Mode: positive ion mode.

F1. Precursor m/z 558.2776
207.063 100 C11H11O4+
264.121 48 C14H18NO4+
558.278 45 precursor
352.221 41 C18H30N3O4+
175.037 25 C10H7O3+
208.066 13
353.223 9
265.125 8
188.068 7 C11H10NO2+
107.047 7
335.194 7 C18H27N2O4+
502.190 6
236.111 5 C9H18NO6+
278.136 5 C15H20NO4+
Annotation: Tentatively N(1),N(8)-bis(sinapoyl)-spermidine, COc1cc(C=CC(=O)NCCCCNCCCNC(=O)C=Cc2cc(OC)c(O)c(OC)c2)cc(OC)c1O (C29H39N3O8, [M+H]+). Estimated probability 0.51. RT 3.9 min.
Candidates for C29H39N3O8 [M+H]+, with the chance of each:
N(1),N(8)-bis(sinapoyl)-spermidine, COc1cc(C=CC(=O)NCCCCNCCCNC(=O)C=Cc2cc(OC)c(O)c(OC)c2)cc(OC)c1O, p=0.51
COc1cc(C=CC(=O)NCCCCN(CCCN)C(=O)C=Cc2cc(OC)c(O)c(OC)c2)cc(OC)c1O, p=0.11
COc1cc(C=CC(=O)NCCCN(CCCCN)C(=O)C=Cc2cc(OC)c(O)c(OC)c2)cc(OC)c1O, p=0.09
other, p=0.29

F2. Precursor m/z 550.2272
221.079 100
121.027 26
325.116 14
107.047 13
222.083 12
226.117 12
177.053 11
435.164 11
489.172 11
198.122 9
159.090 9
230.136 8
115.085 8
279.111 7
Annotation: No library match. No formula scored well. Low-mass fragments fit 159.090 C10H11N2+, 115.085 C5H11N2O+. RT 4.0 min.

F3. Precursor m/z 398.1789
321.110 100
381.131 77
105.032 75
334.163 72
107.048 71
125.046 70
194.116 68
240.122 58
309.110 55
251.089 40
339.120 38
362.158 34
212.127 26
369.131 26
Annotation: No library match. No formula scored well. Neutral losses: 2 H2O to 362.158, CH2O2 + H2O to 334.163. RT 4.0 min.

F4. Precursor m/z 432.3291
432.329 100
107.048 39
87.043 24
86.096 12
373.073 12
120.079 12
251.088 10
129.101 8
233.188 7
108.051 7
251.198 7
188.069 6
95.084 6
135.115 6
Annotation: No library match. Formula candidates: C23H46NO6+, score 0.43. Low-mass fragments fit 87.043 C4H7O2+, 86.096 C5H12N+. Commonly read as 86.096 (leucine or isoleucine immonium), though other structures fit. RT 4.0 min.

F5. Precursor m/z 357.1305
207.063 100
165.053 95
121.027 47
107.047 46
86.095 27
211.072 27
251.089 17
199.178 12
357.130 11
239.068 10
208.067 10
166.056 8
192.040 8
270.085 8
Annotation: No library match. Formula candidates: C12H25N2O8S+, score 0.15. Neutral losses: C6H10O4 to 211.072. Low-mass fragments fit 86.095 C5H12N+. Commonly read as 86.095 (leucine or isoleucine immonium), though other structures fit. RT 4.0 min.

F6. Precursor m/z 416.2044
165.053 100 C9H9O3+
207.063 81 C11H11O4+
357.131 62 C20H21O6+ (loss of C3H9N)
251.089 52 C13H15O5+
107.048 19 C7H7O+
121.027 19 C7H5O2+
358.134 17
211.073 14 C14H11O2+
166.056 11
208.066 10
239.068 10 C15H11O3+
271.094 9 C16H15O4+
252.092 8
416.204 6 precursor
Annotation: Ion formula probably C23H30NO6+. Estimated probability 0.55. RT 4.0 min.

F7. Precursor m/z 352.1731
251.089 100 C13H15O5+
107.048 47 C7H7O+
129.101 15
252.094 15
207.063 13 C11H11O4+
175.038 7 C10H7O3+
197.125 7
222.089 6 C15H12NO+
110.072 6
108.050 6
236.108 6
84.080 5 C5H10N+
86.093 5
165.054 5 C9H9O3+
Annotation: Ion formula probably C18H26NO6+. Estimated probability 0.61. RT 4.0 min.

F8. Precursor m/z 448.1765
389.103 100 C20H21O6S+ (loss of C3H9N)
283.061 92 C13H15O5S+
251.035 44 C12H11O4S+
390.106 25
107.048 22 C7H7O+
281.045 17 C13H13O5S+
199.040 15 C9H11O3S+
284.064 15
210.033 11
282.053 10
448.176 8 precursor
239.035 7 C11H11O4S+
252.038 7
391.102 6
Annotation: Ion formula probably C23H30NO6S+. Estimated probability 0.66. RT 4.0 min.
Candidates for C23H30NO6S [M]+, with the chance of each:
COc1cc(C=C(SCc2ccc(O)cc2)C(=O)OCC[N+](C)(C)C)cc(OC)c1O (in silico), p=0.15
other, p=0.85

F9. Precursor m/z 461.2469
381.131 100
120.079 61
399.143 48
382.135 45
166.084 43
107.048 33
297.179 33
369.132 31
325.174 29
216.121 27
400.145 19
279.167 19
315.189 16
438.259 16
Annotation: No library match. No formula scored well. Neutral losses: C6H10O4 to 315.189. RT 4.1 min.

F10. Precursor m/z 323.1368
144.079 100 C10H10N+
107.048 57 C7H7O+
250.121 12 C17H16NO+ (loss of C2H3NO2)
130.064 11 C9H8N+
145.082 10
143.071 6
217.095 4 C12H13N2O2+
108.051 4
188.068 2
171.088 2
306.111 2
Annotation: Ion C19H19N2O3+, likely [M+H]+ of C19H18N2O3; structure open. Estimated probability 0.83. RT 4.1 min.
Candidates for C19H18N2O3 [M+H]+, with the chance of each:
O=C(O)C1Cc2c([nH]c3ccccc23)CN1Cc1ccc(O)cc1, p=0.18
O=C(OCc1ccc(O)cc1)C1NCCc2c1[nH]c1ccccc21, p=0.06
other, p=0.76

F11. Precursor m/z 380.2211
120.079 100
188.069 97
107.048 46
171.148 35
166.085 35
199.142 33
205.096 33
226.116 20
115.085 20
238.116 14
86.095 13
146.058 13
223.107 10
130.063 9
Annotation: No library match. No formula scored well. Low-mass fragments fit 115.085 C5H11N2O+, 86.095 C5H12N+. RT 4.1 min.

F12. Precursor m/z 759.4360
448.216 100
226.117 41 C10H16N3O3+
449.219 26
759.436 11 precursor
199.142 10 C10H19N2O2+
198.122 9 C9H16N3O2+
431.190 8 C21H27N4O6+
283.137 8
561.299 7
756.331 7
351.164 7
425.180 6
227.119 5
408.153 5
Annotation: Ion C37H59N8O9+, likely [M+H]+ of C37H58N8O9; structure open. Estimated probability 0.90. RT 4.1 min.

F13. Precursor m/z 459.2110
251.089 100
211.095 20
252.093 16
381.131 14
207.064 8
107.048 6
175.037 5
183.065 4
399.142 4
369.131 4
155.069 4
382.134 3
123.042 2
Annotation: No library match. Formula candidates: C24H31N2O7+, score 0.21. RT 4.2 min.

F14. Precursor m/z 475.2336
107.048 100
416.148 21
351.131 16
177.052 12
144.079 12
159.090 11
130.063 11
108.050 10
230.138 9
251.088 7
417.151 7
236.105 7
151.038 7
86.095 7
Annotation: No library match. No formula scored well. Low-mass fragments fit 159.090 C10H11N2+, 86.095 C5H12N+. RT 4.2 min.

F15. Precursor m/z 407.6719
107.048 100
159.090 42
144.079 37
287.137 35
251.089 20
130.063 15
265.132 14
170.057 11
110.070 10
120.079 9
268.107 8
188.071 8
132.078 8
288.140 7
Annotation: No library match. No formula scored well. Low-mass fragments fit 144.079 C10H10N+. RT 4.2 min.

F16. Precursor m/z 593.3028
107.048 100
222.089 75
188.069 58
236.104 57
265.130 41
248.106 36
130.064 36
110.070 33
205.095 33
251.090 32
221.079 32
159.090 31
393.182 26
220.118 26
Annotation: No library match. No formula scored well. Low-mass fragments fit 159.090 C10H11N2+. Commonly read as 159.090 (tryptophan immonium), though other structures fit. RT 4.2 min.

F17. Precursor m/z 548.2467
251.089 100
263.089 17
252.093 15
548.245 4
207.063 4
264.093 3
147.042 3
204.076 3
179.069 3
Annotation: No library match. Formula candidates: C28H38NO10+, score 0.24. RT 4.2 min.

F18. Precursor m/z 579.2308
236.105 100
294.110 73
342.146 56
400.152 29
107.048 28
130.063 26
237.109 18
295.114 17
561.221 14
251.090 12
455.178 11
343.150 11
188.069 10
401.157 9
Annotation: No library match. Formula candidates: C31H35N2O9+, score 0.23. Neutral losses: H2O to 561.221. RT 4.2 min.

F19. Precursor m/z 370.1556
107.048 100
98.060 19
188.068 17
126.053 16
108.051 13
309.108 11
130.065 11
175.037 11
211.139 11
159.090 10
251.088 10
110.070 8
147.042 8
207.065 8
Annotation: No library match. No formula scored well. Low-mass fragments fit 159.090 C10H11N2+, 130.065 C9H8N+. RT 4.3 min.

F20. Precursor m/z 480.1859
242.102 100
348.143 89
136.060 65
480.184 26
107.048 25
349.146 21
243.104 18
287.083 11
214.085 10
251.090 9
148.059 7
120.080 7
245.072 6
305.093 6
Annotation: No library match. No formula scored well. Neutral losses: C5H8O4 to 348.143. Low-mass fragments fit 120.080 C8H10N+. RT 4.3 min.

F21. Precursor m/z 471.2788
107.047 100 C7H7O+
413.157 79
86.095 59 C5H12N+
225.121 50 C11H17N2O3+
245.088 46
355.116 27
130.063 25
243.132 25 C11H19N2O4+
251.090 19
230.138 19 C11H20NO4+
414.161 17
236.106 17 C16H14NO+
351.129 16
385.211 15
Annotation: Ion formula probably C22H39N4O7+. This spectrum alone may not be enough to confirm it. Estimated probability 0.54. RT 4.3 min.

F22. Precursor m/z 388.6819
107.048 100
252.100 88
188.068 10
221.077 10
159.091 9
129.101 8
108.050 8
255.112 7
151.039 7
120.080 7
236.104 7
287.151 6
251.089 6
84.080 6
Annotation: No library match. No formula scored well. Low-mass fragments fit 120.080 C8H10N+, 84.080 C5H10N+. RT 4.3 min.

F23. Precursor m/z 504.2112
292.128 100 C14H18N3O4+
107.048 86 C7H7O+
205.095 67 C11H13N2O2+
188.069 65 C11H10NO2+
236.104 35 C16H14NO+
294.109 32 C18H16NO3+
398.168 23 C21H24N3O5+
251.088 23
221.079 22 C12H13O4+
246.120 21 C13H16N3O2+
120.080 15 C8H10N+
293.130 15
187.141 14
130.063 14
Annotation: Ion formula probably C28H30N3O6+. Estimated probability 0.52. RT 4.4 min.

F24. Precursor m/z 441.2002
107.048 100 C7H7O+
167.068 68 C9H11O3+
382.126 57 C21H20NO6+ (loss of C3H9N)
441.200 18 precursor
342.148 17 C23H20NO2+ (loss of CH9NO4)
216.062 16
188.070 15 C11H10NO2+
251.089 14 C13H15O5+
383.134 13
236.105 12 C16H14NO+
140.067 12
108.049 9
121.025 8
168.072 8
Annotation: [M+H]+ of C24H28N2O6, probably Diferuloyl putrescine, COc1cc(C=CC(=O)NCCCCNC(=O)C=Cc2ccc(O)c(OC)c2)ccc1O. A better scan would help confirm this. Estimated probability 0.87. RT 4.4 min.
Candidates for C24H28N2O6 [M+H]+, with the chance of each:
Diferuloyl putrescine, COc1cc(C=CC(=O)NCCCCNC(=O)C=Cc2ccc(O)c(OC)c2)ccc1O, p=0.87
other, p=0.13

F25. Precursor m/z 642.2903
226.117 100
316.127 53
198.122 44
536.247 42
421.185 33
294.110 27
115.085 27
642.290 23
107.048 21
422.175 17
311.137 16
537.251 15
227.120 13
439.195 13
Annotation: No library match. No formula scored well. Low-mass fragments fit 115.085 C5H11N2O+. RT 4.4 min.

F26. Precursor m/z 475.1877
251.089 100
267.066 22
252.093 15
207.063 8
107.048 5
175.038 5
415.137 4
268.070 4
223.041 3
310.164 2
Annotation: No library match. Formula candidates: C24H31N2O6S+, score 0.13. RT 4.5 min.

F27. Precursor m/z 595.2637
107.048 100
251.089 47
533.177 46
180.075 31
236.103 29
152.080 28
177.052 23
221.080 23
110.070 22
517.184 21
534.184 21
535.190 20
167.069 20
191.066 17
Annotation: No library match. No formula scored well. RT 4.5 min.

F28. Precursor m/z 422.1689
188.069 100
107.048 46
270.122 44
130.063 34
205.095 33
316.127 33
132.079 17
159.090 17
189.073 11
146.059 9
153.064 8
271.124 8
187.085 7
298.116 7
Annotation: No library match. Formula candidates: C23H24N3O5+, score 0.37. Low-mass fragments fit 159.090 C10H11N2+. Commonly read as 159.090 (tryptophan immonium), though other structures fit. RT 4.6 min.

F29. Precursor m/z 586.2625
120.079 100 C8H10N+
165.100 72 C9H13N2O+
276.132 34 C14H18N3O3+
316.126 31 C16H18N3O4+
107.048 25 C7H7O+
251.090 25
294.110 23 C18H16NO3+
211.142 22 C11H19N2O2+
188.068 21 C11H10NO2+
183.148 20 C10H19N2O+
259.105 15 C14H15N2O3+
320.126 14 C20H18NO3+
324.228 12
315.142 12 C16H19N4O3+
Annotation: Ion formula probably C32H36N5O6+. Estimated probability 0.59. RT 4.6 min.

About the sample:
Source given for the study: food metagenome
Acquired on: maXis
Material: food and beverage
Extract: ethanol
Method: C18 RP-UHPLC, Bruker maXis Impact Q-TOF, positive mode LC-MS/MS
Dataset: Global Foodomics dataset 3500
Tags: food
